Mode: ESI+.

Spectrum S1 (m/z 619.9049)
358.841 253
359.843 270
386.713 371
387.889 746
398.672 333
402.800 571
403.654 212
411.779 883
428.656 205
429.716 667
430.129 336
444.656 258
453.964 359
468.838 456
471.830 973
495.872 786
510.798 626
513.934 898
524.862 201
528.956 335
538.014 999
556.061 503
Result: Reads as inorganic or metal-containing ion. (p = 0.65). Elutes at 45.6 min.

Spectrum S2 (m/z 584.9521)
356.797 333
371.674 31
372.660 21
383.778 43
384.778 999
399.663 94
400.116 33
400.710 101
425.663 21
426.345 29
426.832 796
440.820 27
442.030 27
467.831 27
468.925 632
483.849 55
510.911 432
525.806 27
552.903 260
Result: Reads as inorganic or metal-containing ion. (p = 0.65). Elutes at 45.6 min.

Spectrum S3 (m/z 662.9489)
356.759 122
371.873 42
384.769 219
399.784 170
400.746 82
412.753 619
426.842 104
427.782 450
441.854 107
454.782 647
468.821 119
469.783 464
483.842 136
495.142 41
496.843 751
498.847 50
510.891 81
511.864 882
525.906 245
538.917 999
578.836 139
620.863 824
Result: Reads as inorganic or metal-containing ion. (p = 0.65). Elutes at 45.5 min.

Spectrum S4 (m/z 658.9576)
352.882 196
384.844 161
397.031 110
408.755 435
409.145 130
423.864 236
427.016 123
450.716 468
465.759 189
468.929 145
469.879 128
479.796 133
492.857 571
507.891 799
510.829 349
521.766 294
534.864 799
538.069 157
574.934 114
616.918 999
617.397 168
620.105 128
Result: Reads as inorganic or metal-containing ion. (p = 0.65). Elutes at 45.6 min.

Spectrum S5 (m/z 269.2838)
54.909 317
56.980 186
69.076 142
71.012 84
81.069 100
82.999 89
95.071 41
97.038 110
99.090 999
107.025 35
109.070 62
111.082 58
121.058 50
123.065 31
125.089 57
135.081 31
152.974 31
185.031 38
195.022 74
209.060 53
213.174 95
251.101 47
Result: Formula: undetermined. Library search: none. Elutes at 45.5 min.

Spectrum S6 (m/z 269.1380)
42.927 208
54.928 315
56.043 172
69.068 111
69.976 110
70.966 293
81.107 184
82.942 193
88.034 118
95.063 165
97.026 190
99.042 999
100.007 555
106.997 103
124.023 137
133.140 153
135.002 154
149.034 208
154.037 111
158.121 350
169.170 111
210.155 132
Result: Formula: undetermined. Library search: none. Elutes at 45.6 min.

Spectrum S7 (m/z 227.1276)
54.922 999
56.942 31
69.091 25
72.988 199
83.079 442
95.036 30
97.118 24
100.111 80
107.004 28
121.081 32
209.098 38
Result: Ion formula C12H19O4+; adduct and structure open. This scan alone may not settle the call. Much of the strong signal is not assigned to this ion. Elutes at 45.5 min.

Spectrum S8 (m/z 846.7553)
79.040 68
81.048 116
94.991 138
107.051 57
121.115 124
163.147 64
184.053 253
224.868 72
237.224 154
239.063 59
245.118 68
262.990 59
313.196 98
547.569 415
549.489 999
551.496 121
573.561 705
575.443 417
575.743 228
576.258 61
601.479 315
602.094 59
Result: Ion formula C53H100NO6+; adduct and structure open. Elutes at 45.5 min.

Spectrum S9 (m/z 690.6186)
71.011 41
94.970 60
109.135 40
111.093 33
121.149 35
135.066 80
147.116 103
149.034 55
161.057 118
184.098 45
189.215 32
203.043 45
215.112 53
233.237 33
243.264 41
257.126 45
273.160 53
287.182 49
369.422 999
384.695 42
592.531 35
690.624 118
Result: Formula: undetermined. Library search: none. Elutes at 45.6 min.

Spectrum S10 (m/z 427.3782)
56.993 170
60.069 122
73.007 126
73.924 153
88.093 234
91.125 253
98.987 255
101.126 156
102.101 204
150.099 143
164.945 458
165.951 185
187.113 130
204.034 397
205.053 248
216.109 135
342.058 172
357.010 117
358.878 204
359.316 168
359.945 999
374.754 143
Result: Ion formula C26H51O4+; adduct and structure open. This scan alone may not settle the call. Much of the strong signal is not assigned to this ion. Elutes at 45.5 min.

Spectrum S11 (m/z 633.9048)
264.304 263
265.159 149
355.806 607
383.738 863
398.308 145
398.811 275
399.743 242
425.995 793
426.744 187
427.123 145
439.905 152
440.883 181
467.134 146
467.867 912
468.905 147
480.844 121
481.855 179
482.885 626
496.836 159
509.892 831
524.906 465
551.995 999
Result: Reads as inorganic or metal-containing ion. (p = 0.65). Elutes at 45.6 min.

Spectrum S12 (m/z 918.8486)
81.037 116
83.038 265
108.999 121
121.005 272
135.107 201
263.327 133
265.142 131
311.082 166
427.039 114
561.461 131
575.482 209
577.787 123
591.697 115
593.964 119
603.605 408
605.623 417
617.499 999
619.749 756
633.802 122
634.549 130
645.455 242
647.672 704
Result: Ion formula probably C58H112NO6+. Elutes at 45.6 min.

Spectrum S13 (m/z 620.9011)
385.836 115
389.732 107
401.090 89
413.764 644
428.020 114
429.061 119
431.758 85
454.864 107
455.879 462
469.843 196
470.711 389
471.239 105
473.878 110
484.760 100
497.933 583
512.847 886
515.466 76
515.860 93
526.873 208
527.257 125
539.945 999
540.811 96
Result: Reads as inorganic or metal-containing ion. (p = 0.65). Elutes at 45.5 min.

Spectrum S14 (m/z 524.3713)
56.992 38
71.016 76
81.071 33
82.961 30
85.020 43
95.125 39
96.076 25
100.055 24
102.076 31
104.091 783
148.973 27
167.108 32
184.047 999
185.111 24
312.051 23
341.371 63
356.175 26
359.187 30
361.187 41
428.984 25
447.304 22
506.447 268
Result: Ion formula probably C26H55NO7P+. Elutes at 45.5 min.

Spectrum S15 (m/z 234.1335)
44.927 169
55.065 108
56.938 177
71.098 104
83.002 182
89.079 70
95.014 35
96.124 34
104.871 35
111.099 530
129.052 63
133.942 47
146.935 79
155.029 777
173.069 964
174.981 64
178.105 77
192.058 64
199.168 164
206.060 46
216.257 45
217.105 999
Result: Ion formula probably C10H20NO5+. Elutes at 45.5 min.

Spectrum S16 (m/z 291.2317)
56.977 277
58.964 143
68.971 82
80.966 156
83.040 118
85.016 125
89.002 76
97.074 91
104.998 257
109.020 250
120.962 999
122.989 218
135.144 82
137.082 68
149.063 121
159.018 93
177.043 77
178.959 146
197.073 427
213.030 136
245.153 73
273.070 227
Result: Ion formula probably C19H31O2+. Much of the strong signal is not assigned to this ion. Elutes at 45.5 min.

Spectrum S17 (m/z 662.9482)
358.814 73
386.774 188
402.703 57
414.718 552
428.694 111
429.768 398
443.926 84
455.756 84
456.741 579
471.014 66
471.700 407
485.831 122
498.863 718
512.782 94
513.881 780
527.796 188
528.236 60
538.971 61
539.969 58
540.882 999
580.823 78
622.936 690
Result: Reads as inorganic or metal-containing ion. (p = 0.65). Elutes at 45.6 min.

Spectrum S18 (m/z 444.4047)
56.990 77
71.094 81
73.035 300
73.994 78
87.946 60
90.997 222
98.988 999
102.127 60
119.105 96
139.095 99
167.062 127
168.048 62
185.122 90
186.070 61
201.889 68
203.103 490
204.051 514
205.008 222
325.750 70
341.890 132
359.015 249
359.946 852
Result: Ion formula C26H54NO4+; adduct and structure open. This scan alone may not settle the call. Much of the strong signal is not assigned to this ion. Elutes at 45.5 min.

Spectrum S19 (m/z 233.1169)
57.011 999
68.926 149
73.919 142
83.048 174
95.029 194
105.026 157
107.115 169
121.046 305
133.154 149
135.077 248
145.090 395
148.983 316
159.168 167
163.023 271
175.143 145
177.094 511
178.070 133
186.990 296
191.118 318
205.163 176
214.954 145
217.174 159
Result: Formula: undetermined. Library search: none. Elutes at 45.6 min.

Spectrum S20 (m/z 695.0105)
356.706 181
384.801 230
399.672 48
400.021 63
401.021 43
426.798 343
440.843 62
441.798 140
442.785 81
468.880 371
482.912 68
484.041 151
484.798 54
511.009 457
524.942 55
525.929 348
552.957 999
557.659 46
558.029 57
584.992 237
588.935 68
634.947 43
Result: Reads as inorganic or metal-containing ion. (p = 0.65). Elutes at 45.6 min.

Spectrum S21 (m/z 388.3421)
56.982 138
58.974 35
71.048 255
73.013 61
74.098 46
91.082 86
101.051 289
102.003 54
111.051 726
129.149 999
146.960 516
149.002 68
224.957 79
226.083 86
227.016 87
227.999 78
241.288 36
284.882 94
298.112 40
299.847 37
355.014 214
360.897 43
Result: Ion formula probably C22H46NO4+. Much of the strong signal is not assigned to this ion. Elutes at 45.5 min.

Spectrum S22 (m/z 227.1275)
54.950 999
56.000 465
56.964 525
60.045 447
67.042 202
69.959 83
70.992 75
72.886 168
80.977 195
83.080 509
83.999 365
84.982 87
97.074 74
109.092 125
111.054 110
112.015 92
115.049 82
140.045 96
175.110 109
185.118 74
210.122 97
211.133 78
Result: Ion formula probably C12H19O4+. This scan alone may not settle the call. Much of the strong signal is not assigned to this ion. Elutes at 45.6 min.

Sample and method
Organism or sample type: Homo sapiens
Mass spectrometer: Orbitrap Eclipse
Study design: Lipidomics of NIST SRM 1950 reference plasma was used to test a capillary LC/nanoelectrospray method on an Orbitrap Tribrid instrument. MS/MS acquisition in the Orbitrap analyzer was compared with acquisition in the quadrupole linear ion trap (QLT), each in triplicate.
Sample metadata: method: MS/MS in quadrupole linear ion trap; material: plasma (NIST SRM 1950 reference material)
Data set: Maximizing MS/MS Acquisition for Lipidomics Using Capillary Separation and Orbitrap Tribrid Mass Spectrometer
